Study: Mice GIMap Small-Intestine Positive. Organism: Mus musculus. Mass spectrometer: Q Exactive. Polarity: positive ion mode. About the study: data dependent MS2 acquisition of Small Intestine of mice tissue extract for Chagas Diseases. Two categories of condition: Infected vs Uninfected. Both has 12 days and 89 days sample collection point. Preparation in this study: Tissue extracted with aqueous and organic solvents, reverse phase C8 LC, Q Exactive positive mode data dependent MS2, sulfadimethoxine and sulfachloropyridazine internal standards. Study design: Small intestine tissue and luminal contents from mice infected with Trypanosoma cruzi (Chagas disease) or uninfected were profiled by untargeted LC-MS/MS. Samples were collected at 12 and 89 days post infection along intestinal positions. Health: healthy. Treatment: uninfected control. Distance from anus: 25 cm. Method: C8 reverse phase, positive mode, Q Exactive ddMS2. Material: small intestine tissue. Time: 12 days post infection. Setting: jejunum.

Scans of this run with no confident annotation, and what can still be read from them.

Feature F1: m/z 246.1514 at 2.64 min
large, over 20% | 246.1516 [precursor],229.1252 [C12H21O2S+ (loss of NH3)],142.1587 [C9H20N+],58.9951 [C2H3S+],81.0697 [C6H9+],87.0261 [C4H7S+],69.0698 [C5H9+]
small, up to 20% | 200.1464 [C11H22NS+ (loss of CH2O2)],67.0542 [C5H7+],55.0544 [C4H7+],76.0214 [C2H6NS+],86.9897 [C3H3OS+],83.0853 [C6H11+],101.0418 [C5H9S+]
Annotation: [M+H]+ of C12H23NO2S, probably 2-octyl-1,3-thiazolidine-4-carboxylic acid, CCCCCCCCC1NC(C(=O)O)CS1. Likely class: Carboxylic acids and derivatives.
Structure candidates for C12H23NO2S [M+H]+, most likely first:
- 70% 2-octyl-1,3-thiazolidine-4-carboxylic acid, CCCCCCCCC1NC(C(=O)O)CS1
- 30% something else

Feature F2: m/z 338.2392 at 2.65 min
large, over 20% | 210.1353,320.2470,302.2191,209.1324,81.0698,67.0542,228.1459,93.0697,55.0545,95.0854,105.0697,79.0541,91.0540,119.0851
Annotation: Composition C20H33O4+; not identified further. The selected precursor is its M+1 isotope peak.

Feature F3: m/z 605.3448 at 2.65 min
large, over 20% | 462.2664 [C26H40NO4S+],126.0217 [C2H8NO3S+],480.2768 [C26H42NO5S+],337.2520 [C16H37N2O3S+],90.0548 [C3H8NO2+],90.0912 [C4H12NO+]
small, up to 20% | 319.2413,209.1320,227.1430 [C16H19O+],159.1167 [C12H15+],208.0634 [C7H14NO4S+],199.1478 [C15H19+],105.0698 [C8H9+],145.1008 [C11H13+]
Annotation: Ion formula probably C29H53N2O9S+.

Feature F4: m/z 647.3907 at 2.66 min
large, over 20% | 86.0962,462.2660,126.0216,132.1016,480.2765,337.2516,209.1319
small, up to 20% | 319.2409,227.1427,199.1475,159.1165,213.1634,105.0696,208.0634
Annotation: By mass alone: 159.1165 C12H15+, 132.1016 C6H14NO2+, 105.0696 C8H9+, 86.0962 C5H12N+. No formula scored well. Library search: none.

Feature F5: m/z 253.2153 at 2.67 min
large, over 20% | 177.0114,81.0697 [C6H9+],95.0853 [C7H11+],69.0698 [C5H9+],55.0545 [C4H7+],67.0542 [C5H7+],83.0854 [C6H11+],97.1010 [C7H13+],217.1945 [C16H25+ (loss of 2 H2O)],109.1010 [C8H13+],121.1010 [C9H13+],93.0697 [C7H9+],235.2049 [C16H27O+ (loss of H2O)],253.2167 [precursor]
Annotation: Composition C16H29O2+; not identified further. Likely class: Fatty Acyls.

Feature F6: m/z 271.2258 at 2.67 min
large, over 20% | 69.0698 [C5H9+],81.0697 [C6H9+],95.0854 [C7H11+],55.0544 [C4H7+],67.0542 [C5H7+],143.0852,83.0854 [C6H11+],131.0851 [C10H11+],97.1010 [C7H13+],105.0698 [C8H9+],91.0540 [C7H7+],217.1948 [C16H25+ (loss of 3 H2O)],119.0852 [C9H11+],93.0697 [C7H9+]
Annotation: Composition C16H31O3+; not identified further. Likely class: Fatty Acyls.

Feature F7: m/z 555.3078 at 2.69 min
large, over 20% | 85.0282 [C4H5O2+],555.3077 [precursor]
small, up to 20% | 60.0809 [C3H10N+],91.0539 [C7H7+],67.0542 [C5H7+],105.0697 [C8H9+],130.0859 [C6H12NO2+],144.1016 [C7H14NO2+],81.0697 [C6H9+],119.0852 [C9H11+],84.0807 [C5H10N+],93.0696 [C7H9+],79.0541 [C6H7+],133.1008 [C10H13+]
Annotation: Ion formula probably C26H48N2NaO7S+. This ion alone may not settle the call.

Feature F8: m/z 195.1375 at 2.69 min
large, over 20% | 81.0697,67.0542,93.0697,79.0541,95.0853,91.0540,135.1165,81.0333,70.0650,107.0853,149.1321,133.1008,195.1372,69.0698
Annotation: Neutral losses: CH2O2 to 149.1321, C2H4O2 to 135.1165. By mass alone: 149.1321 C11H17+, 135.1165 C10H15+, 133.1008 C10H13+, 107.0853 C8H11+, 95.0853 C7H11+, 93.0697 C7H9+, 91.0540 C7H7+, 81.0697 C6H9+, 81.0333 C5H5O+, 79.0541 C6H7+, 69.0698 C5H9+, 67.0542 C5H7+. No formula scored well. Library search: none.

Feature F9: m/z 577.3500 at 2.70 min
large, over 20% | 62.0601 [C2H8NO+],462.2662 [C26H40NO4S+],126.0217 [C2H8NO3S+],480.2765 [C26H42NO5S+ (loss of C2H11NO3)],337.2515 [C16H37N2O3S+]
small, up to 20% | 209.1324,319.2410 [C16H35N2O2S+],227.1425 [C16H19O+],86.0962 [C5H12N+],213.1633 [C16H21+],145.1007 [C11H13+],184.0733,119.0852 [C9H11+],105.0695 [C8H9+]
Annotation: Ion formula probably C28H53N2O8S+.
Structure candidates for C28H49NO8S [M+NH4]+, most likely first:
- 12% CC(CCC(=O)NCCS(=O)(=O)O)C1CCC2C3C(O)CC4CC(OCCO)CCC4(C)C3CC(O)C12C (in silico)
- 88% something else

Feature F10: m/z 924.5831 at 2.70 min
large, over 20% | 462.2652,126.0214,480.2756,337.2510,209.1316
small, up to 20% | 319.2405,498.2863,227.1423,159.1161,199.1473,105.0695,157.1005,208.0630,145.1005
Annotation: By mass alone: 159.1161 C12H15+, 157.1005 C12H13+, 145.1005 C11H13+, 105.0695 C8H9+. No formula scored well. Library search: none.

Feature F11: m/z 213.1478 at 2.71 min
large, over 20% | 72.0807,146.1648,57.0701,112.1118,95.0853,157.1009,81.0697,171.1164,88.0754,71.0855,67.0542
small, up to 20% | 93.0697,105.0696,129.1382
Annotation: By mass alone: 146.1648 C7H20N3+, 95.0853 C7H11+, 93.0697 C7H9+, 81.0697 C6H9+, 71.0855 C5H11+, 67.0542 C5H7+, 57.0701 C4H9+. No formula scored well. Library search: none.

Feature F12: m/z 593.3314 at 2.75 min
large, over 20% | 180.1015 [C10H14NO2+],303.1695 [C17H23N2O3+],124.0754 [C7H10NO+]
small, up to 20% | 138.0910 [C8H12NO+],468.2479 [C26H34N3O5+],343.1645 [C19H23N2O4+],164.0701 [C9H10NO2+],120.0804 [C8H10N+],344.1718,136.0755 [C8H10NO+]
Annotation: [M+H]+ of C33H44N4O6, probably Urobilinogen, CCC1=C(C)C(Cc2[nH]c(Cc3[nH]c(CC4NC(=O)C(C)=C4CC)c(C)c3CCC(=O)O)c(CCC(=O)O)c2C)NC1=O. Likely class: Tetrapyrroles and derivatives.
Structure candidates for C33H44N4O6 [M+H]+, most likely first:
- 71% Urobilinogen, CCC1=C(C)C(Cc2[nH]c(Cc3[nH]c(CC4NC(=O)C(C)=C4CC)c(C)c3CCC(=O)O)c(CCC(=O)O)c2C)NC1=O
- 6% CCC1=C(C)C(Cc2[nH]c(Cc3[nH]c(CC4NC(=O)C(CC)=C4C)c(C)c3CCC(=O)O)c(CCC(=O)O)c2C)NC1=O
- 23% something else

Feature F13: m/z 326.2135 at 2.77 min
large, over 20% | 81.0697 [C6H9+],95.0853 [C7H11+],122.0267 [C3H8NO2S+],149.1321 [C11H17+],109.1009 [C8H13+],93.0697 [C7H9+],121.1009 [C9H13+]
small, up to 20% | 69.0698 [C5H9+],326.2174 [precursor],107.0853 [C8H11+],123.1165 [C9H15+],67.0542 [C5H7+],135.1165 [C10H15+],79.0541 [C6H7+]
Annotation: [M+H]+ of C18H31NO2S, probably S-farnesylcysteine, CC(C)=CCCC(C)=CCCC(C)=CCSCC(N)C(=O)O. Likely class: Prenol lipids.
Structure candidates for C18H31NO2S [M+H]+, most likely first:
- 70% S-farnesylcysteine, CC(C)=CCCC(C)=CCCC(C)=CCSCC(N)C(=O)O
- 8% CC(C)=CCCC(C)=CCCC(C)=CCNC(CS)C(=O)O
- 22% something else

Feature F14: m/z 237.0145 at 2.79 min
large, over 20% | 237.0146 [precursor],152.0161 [C7H6NOS+ (loss of C3H3NS)],193.9725,177.0113 [C8H5N2OS+ (loss of C2H4S)],61.0108 [C2H5S+],86.0057 [C3H4NS+]
small, up to 20% | 191.0271 [C9H7N2OS+ (loss of CH2S)],164.0160 [C8H6NOS+ (loss of C2H3NS)],95.0852,81.0697,203.0268 [C10H7N2OS+ (loss of H2S)],67.0542,58.9951 [C2H3S+]
Annotation: Tentatively 2-(4,5-dihydro-1,3-thiazol-2-yl)-1,3-benzothiazol-6-ol, Oc1ccc2nc(C3=NCCS3)sc2c1 (C10H8N2OS2, [M+H]+). Likely class: Benzothiazoles.
Structure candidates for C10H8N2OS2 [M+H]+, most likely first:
- 51% 2-(4,5-dihydro-1,3-thiazol-2-yl)-1,3-benzothiazol-6-ol, Oc1ccc2nc(C3=NCCS3)sc2c1
- 4% 2-(4,5-dihydro-1,3-thiazol-2-yl)-1,2-benzothiazol-3-one, O=c1c2ccccc2sn1C1=NCCS1
- 4% 2-(4,5-dihydro-1,3-thiazol-2-yl)-1,3-benzothiazol-4-ol, Oc1cccc2sc(C3=NCCS3)nc12
- 41% something else

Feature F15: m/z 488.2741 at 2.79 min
large, over 20% | 86.0963 [C5H12N+],116.0704 [C5H10NO2+],70.0651 [C4H8N+]
small, up to 20% | 69.0699 [C5H9+]
Annotation: Ion formula probably C26H38N3O6+. Likely class: Carboxylic acids and derivatives.
